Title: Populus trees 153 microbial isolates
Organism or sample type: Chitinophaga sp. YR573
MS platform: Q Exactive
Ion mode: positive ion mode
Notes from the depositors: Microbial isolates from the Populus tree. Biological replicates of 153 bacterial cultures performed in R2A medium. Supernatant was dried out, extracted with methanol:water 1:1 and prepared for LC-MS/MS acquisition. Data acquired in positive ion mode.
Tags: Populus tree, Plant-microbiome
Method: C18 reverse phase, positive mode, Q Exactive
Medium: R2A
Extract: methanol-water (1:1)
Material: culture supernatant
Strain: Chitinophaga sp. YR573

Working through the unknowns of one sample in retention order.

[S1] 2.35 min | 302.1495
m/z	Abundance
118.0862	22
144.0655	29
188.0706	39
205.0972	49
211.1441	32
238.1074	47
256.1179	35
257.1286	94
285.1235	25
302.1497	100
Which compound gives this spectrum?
[M+H]+ of C16H19N3O3; a weak lead is prolyltryptophan, O=C(O)C(Cc1c[nH]c2ccccc12)NC(=O)C1CCCN1 or something close to it. Class: Carboxylic acids and derivatives.
Peak formulas, by exact mass: m/z 118.0862 C5H12NO2+ | m/z 144.0655 C6H10NO3+ | m/z 188.0706 C11H10NO2+ | m/z 205.0972 C11H13N2O2+ | m/z 257.1286 C15H17N2O2+ | m/z 285.1235 C16H17N2O3+ | m/z 302.1497 precursor
Structure candidates for C16H19N3O3 [M+H]+, most likely first: 35% prolyltryptophan, O=C(O)C(Cc1c[nH]c2ccccc12)NC(=O)C1CCCN1 | 65% none of these

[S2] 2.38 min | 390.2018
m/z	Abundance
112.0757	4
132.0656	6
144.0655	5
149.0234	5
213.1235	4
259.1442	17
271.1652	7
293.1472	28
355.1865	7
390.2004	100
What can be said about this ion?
Fragments with one fitting formula: 144.0655 C6H10NO3+, 132.0656 C5H10NO3+, 112.0757 C6H10NO+. No confident formula. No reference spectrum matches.

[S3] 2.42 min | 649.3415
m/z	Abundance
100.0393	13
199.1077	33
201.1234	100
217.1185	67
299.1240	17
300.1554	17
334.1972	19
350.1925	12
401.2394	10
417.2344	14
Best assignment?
Ion formula probably C27H49N6O12+.
Peak formulas, by exact mass: m/z 100.0393 C4H6NO2+ | m/z 199.1077 C9H15N2O3+ | m/z 201.1234 C9H17N2O3+ | m/z 217.1185 C9H17N2O4+ | m/z 299.1240 C13H19N2O6+ | m/z 300.1554 C13H22N3O5+ | m/z 334.1972 C14H28N3O6+ | m/z 350.1925 C14H28N3O7+
Structure candidates for C27H48N6O12 [M+H]+, most likely first: 11% CC(=O)NCCCN(O)C(=O)CCC(=O)NCCCCCN(O)C(=O)CCC(=O)NCCC(O)CCN(O)C(=O)CCC(=O)O (in silico) | 89% none of these
